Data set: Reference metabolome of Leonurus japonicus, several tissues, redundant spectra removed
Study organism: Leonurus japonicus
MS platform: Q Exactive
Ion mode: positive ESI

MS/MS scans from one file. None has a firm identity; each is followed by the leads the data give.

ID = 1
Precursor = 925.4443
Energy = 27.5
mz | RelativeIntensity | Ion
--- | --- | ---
70.0659 | 100 | C4H8N+
120.0809 | 31 | C8H10N+
126.0914 | 4 | C7H12NO+
136.0756 | 11 | C8H10NO+
141.1022 | 17 | C7H13N2O+
169.0971 | 15 | C8H13N2O2+
217.1334 | 18 | C13H17N2O+
245.1286 | 10 | C14H17N2O2+
417.2133 | 6 | 
491.2285 | 4 | 
509.2394 | 7 | 
907.4330 | 6 | 
925.4441 | 5 | C48H61N8O11+ (precursor)
//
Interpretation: Tentative composition C48H61N8O11+.

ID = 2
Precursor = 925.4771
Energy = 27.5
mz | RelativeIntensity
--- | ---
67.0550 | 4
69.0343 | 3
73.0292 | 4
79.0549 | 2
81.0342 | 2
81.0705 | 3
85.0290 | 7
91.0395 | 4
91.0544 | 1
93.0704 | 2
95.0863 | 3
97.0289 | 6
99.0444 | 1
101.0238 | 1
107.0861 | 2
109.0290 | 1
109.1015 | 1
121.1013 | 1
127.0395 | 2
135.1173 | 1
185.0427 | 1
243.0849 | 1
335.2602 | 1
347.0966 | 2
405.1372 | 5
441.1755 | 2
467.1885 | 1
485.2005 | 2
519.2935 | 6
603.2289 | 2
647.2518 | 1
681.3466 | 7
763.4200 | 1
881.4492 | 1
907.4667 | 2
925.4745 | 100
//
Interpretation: Losses from the precursor: H2O to 907.4667. Fragments with one fitting formula: 135.1173 C10H15+, 127.0395 C6H7O3+, 121.1013 C9H13+, 109.1015 C8H13+, 109.0290 C6H5O2+, 107.0861 C8H11+, 101.0238 C4H5O3+, 99.0444 C5H7O2+, 97.0289 C5H5O2+, 93.0704 C7H9+, 91.0544 C7H7+, 91.0395 C3H7O3+, 85.0290 C4H5O2+, 81.0705 C6H9+. Often a marker: 91.0544 (benzyl or tropylium); isomers are possible. No confident formula. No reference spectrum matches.

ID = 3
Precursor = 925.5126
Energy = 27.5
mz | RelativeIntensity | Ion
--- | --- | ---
67.0550 | 3 | C5H7+
69.0343 | 3 | C4H5O+
71.0498 | 2 | C4H7O+
73.0291 | 3 | C3H5O2+
79.0549 | 1 | C6H7+
81.0340 | 1 | C5H5O+
81.0704 | 3 | C6H9+
85.0290 | 5 | C4H5O2+
87.0447 | 1 | C4H7O2+
91.0395 | 3 | C3H7O3+
91.0547 | 1 | C7H7+
93.0704 | 2 | C7H9+
95.0860 | 1 | C7H11+
97.0288 | 5 | C5H5O2+
99.0447 | 1 | C5H7O2+
101.0238 | 1 | C4H5O3+
105.0705 | 1 | C8H9+
107.0857 | 1 | C8H11+
109.1018 | 1 | C8H13+
121.1016 | 1 | C9H13+
123.1173 | 1 | C9H15+
127.0390 | 2 | C6H7O3+
133.1008 | 1 | C10H13+
185.0422 | 1 | C6H10NaO5+
203.0533 | 1 | C6H12NaO6+
243.0837 | 2 | C9H16NaO6+
267.1579 | 1 | C13H24NaO4+
347.0940 | 2 | 
365.1047 | 1 | 
405.1362 | 6 | C15H26NaO11+
485.2358 | 5 | C22H38NaO10+
519.2926 | 4 | C27H44NaO8+
647.2881 | 5 | C28H48NaO15+
681.3456 | 4 | C33H54NaO13+
763.4575 | 1 | 
925.5120 | 100 | C46H78NaO17+ (precursor)
//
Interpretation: Tentative composition C46H78NaO17+.

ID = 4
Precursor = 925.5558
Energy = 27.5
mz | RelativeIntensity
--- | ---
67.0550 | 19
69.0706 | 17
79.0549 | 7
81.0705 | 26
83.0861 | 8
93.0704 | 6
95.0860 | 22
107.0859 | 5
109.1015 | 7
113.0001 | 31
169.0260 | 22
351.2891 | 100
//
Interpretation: Fragments with one fitting formula: 109.1015 C8H13+, 95.0860 C7H11+, 93.0704 C7H9+, 83.0861 C6H11+, 81.0705 C6H9+, 79.0549 C6H7+. No confident formula. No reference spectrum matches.

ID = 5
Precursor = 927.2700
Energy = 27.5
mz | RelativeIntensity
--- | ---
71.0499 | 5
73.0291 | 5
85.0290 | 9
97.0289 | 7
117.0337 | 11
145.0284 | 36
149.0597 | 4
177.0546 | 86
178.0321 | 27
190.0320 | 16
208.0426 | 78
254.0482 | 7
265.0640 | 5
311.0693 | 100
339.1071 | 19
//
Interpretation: Fragments with one fitting formula: 97.0289 C5H5O2+, 85.0290 C4H5O2+. No confident formula. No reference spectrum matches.

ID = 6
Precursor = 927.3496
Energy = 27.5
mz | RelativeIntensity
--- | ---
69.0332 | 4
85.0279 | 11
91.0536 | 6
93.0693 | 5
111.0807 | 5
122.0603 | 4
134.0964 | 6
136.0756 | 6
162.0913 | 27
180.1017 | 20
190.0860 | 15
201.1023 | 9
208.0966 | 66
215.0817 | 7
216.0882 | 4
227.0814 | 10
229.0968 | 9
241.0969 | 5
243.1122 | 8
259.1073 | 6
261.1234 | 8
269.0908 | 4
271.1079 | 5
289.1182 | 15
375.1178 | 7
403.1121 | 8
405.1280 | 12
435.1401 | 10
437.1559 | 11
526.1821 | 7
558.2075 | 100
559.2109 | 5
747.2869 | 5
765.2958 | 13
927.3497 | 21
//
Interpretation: Losses from the precursor: C6H10O5 to 765.2958. Fragments with one fitting formula: 136.0756 C8H10NO+, 134.0964 C9H12N+. No confident formula. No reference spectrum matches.

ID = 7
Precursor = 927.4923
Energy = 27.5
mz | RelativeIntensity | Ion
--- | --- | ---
67.0550 | 2 | C5H7+
69.0343 | 3 | C4H5O+
69.0652 | 2 | 
69.0707 | 1 | C5H9+
73.0292 | 4 | C3H5O2+
79.0550 | 2 | C6H7+
81.0341 | 2 | C5H5O+
81.0706 | 2 | C6H9+
85.0290 | 5 | C4H5O2+
91.0396 | 4 | C3H7O3+
91.0548 | 1 | C7H7+
93.0704 | 2 | C7H9+
95.0862 | 2 | C7H11+
97.0289 | 5 | C5H5O2+
99.0448 | 1 | C5H7O2+
101.0240 | 2 | C4H5O3+
105.0706 | 1 | C8H9+
107.0861 | 1 | C8H11+
109.0294 | 1 | C6H5O2+
121.1013 | 2 | C9H13+
127.0393 | 2 | C6H7O3+
243.0841 | 2 | C9H16NaO6+
269.1380 | 1 | C14H21O5+
347.0951 | 3 | C12H20NaO10+
363.0918 | 1 | C14H19O11+
365.1061 | 1 | C12H22NaO11+
405.1368 | 5 | C15H26NaO11+
443.1892 | 3 | C19H32NaO10+
487.2155 | 2 | C21H36NaO11+
519.2930 | 6 | C27H44NaO8+
605.2412 | 4 | C25H42NaO15+
649.2690 | 3 | 
681.3456 | 7 | C33H54NaO13+
721.4160 | 1 | 
883.4670 | 1 | 
927.4916 | 100 | C45H76NaO18+ (precursor)
//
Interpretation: Ion C45H76NaO18+, likely [M+Na]+ of C45H76O18; structure open.

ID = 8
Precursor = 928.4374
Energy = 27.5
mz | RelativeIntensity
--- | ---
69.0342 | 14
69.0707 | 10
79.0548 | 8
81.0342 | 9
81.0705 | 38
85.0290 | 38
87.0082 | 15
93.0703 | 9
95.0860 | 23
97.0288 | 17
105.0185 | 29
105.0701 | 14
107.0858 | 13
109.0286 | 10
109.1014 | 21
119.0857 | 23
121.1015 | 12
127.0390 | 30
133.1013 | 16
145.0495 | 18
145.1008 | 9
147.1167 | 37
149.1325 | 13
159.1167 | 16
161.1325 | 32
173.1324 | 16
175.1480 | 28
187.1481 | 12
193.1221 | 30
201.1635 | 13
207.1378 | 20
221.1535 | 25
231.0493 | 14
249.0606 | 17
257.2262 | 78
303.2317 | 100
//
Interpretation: Fragments with one fitting formula: 173.1324 C13H17+, 161.1325 C12H17+, 159.1167 C12H15+, 149.1325 C11H17+, 147.1167 C11H15+, 133.1013 C10H13+, 127.0390 C6H7O3+, 121.1015 C9H13+, 119.0857 C9H11+, 109.1014 C8H13+, 109.0286 C6H5O2+, 107.0858 C8H11+, 105.0701 C8H9+, 105.0185 C3H5O4+, 97.0288 C5H5O2+, 95.0860 C7H11+, 93.0703 C7H9+, 87.0082 C3H3O3+, 85.0290 C4H5O2+, 81.0705 C6H9+, 79.0548 C6H7+. No confident formula. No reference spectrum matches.

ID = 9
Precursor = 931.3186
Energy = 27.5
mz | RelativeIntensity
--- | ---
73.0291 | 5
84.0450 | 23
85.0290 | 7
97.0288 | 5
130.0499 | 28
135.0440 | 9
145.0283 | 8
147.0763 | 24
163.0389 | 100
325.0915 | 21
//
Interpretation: Fragments with one fitting formula: 147.0763 C5H11N2O3+, 130.0499 C5H8NO3+, 97.0288 C5H5O2+, 85.0290 C4H5O2+, 84.0450 C4H6NO+. Often a marker: 84.0450 (glutamate or glutamine fragment); isomers are possible. No confident formula. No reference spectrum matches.

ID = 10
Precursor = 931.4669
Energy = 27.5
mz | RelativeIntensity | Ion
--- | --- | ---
70.0659 | 100 | C4H8N+
74.0608 | 12 | C3H8NO+
86.0970 | 12 | C5H12N+
87.0559 | 6 | C3H7N2O+
97.0764 | 9 | C5H9N2+
120.0810 | 54 | C8H10N+
125.0711 | 48 | C6H9N2O+
130.0652 | 14 | C9H8N+
132.0807 | 9 | C9H10N+
139.0863 | 4 | C7H11N2O+
141.0658 | 4 | C6H9N2O2+
144.0807 | 6 | C10H10N+
155.0816 | 4 | C7H11N2O2+
159.0917 | 50 | C10H11N2+
167.0816 | 7 | C8H11N2O2+
169.0762 | 4 | C11H9N2+
176.1069 | 6 | C11H14NO+
185.0923 | 7 | C8H13N2O3+
187.0865 | 4 | C11H11N2O+
191.1178 | 8 | C11H15N2O+
195.0764 | 7 | C9H11N2O3+
211.1234 | 5 | C14H15N2+
216.0977 | 4 | C8H14N3O4+
256.1442 | 37 | C15H18N3O+
272.1752 | 4 | 
284.1391 | 36 | C16H18N3O2+
397.2233 | 12 | 
468.2604 | 8 | 
615.3318 | 5 | 
913.4557 | 6 | C46H61N10O10+
931.4661 | 10 | C46H63N10O11+ (precursor)
//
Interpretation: Tentative composition C46H63N10O11+.
Possible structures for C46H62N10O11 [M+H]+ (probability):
- CC(C)CC(NC(=O)C1CCC(=O)N1)C(=O)NC(C(=O)NC(Cc1ccccc1)C(=O)NC(C(=O)N1CCCC1C(=O)NCC(=O)NC(Cc1c[nH]c2ccccc12)C(N)=O)C(C)O)C(C)O, p=0.20
- not listed, p=0.80

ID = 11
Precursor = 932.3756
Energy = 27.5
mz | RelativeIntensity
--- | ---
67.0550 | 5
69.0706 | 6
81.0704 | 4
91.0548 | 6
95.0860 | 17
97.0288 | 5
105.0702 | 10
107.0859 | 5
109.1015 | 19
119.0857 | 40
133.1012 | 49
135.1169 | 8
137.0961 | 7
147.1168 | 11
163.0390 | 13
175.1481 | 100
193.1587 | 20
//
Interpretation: Fragments with one fitting formula: 147.1168 C11H15+, 137.0961 C9H13O+, 135.1169 C10H15+, 133.1012 C10H13+, 119.0857 C9H11+, 109.1015 C8H13+, 105.0702 C8H9+, 95.0860 C7H11+, 91.0548 C7H7+. No confident formula. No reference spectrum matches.

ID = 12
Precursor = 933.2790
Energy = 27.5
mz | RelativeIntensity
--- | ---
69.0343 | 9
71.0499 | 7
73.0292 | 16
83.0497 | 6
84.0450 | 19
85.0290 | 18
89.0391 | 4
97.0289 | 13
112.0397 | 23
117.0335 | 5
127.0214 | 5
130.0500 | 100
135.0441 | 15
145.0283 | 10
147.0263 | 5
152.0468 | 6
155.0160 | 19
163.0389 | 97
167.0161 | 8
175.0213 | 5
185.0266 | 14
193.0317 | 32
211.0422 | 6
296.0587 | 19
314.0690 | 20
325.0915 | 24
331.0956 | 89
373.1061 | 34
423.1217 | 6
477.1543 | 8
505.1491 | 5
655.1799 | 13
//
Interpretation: Fragments with one fitting formula: 130.0500 C5H8NO3+, 112.0397 C5H6NO2+, 97.0289 C5H5O2+, 85.0290 C4H5O2+, 84.0450 C4H6NO+, 83.0497 C5H7O+. Often a marker: 84.0450 (glutamate or glutamine fragment); isomers are possible. No confident formula. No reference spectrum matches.

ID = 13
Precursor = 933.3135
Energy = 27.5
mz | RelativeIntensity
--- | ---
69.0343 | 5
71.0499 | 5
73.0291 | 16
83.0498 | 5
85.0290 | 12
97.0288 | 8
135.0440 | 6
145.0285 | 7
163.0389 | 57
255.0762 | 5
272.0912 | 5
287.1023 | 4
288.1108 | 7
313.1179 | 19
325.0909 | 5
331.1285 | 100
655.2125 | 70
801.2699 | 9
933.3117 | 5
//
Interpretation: Fragments with one fitting formula: 97.0288 C5H5O2+, 85.0290 C4H5O2+. No confident formula. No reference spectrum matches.

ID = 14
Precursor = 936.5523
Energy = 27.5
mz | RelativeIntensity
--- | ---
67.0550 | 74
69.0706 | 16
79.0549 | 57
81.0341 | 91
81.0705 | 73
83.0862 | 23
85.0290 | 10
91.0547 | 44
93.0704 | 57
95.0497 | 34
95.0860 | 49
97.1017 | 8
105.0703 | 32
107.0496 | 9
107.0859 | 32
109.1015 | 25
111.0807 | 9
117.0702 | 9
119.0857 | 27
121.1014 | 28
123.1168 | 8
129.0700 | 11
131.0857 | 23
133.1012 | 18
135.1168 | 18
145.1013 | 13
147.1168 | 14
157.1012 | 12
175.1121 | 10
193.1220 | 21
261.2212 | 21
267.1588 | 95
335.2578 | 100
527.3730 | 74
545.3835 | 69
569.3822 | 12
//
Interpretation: Fragments with one fitting formula: 157.1012 C12H13+, 147.1168 C11H15+, 145.1013 C11H13+, 135.1168 C10H15+, 133.1012 C10H13+, 131.0857 C10H11+, 129.0700 C10H9+, 123.1168 C9H15+, 121.1014 C9H13+, 119.0857 C9H11+, 117.0702 C9H9+, 111.0807 C7H11O+, 109.1015 C8H13+, 107.0859 C8H11+, 107.0496 C7H7O+, 105.0703 C8H9+, 97.1017 C7H13+, 95.0860 C7H11+, 95.0497 C6H7O+, 93.0704 C7H9+, 91.0547 C7H7+, 85.0290 C4H5O2+, 83.0862 C6H11+, 81.0705 C6H9+, 81.0341 C5H5O+, 79.0549 C6H7+. Often a marker: 91.0547 (benzyl or tropylium); isomers are possible. No confident formula. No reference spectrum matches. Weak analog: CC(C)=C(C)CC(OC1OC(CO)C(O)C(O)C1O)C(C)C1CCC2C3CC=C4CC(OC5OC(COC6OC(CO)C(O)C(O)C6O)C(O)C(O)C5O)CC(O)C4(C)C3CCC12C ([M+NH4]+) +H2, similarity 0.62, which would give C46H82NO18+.

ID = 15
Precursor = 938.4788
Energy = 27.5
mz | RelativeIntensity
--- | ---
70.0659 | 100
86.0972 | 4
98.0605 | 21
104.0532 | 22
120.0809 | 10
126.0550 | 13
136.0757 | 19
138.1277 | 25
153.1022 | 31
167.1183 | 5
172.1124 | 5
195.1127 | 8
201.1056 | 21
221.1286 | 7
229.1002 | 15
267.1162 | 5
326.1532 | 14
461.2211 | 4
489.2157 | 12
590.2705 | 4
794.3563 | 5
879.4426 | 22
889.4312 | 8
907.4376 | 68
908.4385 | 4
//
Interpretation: Losses from the precursor: CH5N to 907.4376. Fragments with one fitting formula: 153.1022 C8H13N2O+, 138.1277 C9H16N+, 136.0757 C8H10NO+, 126.0550 C6H8NO2+, 120.0809 C8H10N+, 98.0605 C5H8NO+. Often a marker: 136.0757 (tyrosine immonium); isomers are possible. No confident formula. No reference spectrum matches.

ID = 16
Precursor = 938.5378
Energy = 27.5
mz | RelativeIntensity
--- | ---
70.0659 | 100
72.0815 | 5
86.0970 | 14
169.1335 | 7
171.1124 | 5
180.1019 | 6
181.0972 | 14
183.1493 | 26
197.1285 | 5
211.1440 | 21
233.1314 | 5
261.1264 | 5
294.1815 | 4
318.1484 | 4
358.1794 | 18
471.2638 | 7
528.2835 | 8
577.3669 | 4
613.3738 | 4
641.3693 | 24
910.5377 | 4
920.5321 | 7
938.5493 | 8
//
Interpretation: Fragments with one fitting formula: 169.1335 C9H17N2O+, 86.0970 C5H12N+. No confident formula. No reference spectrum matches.
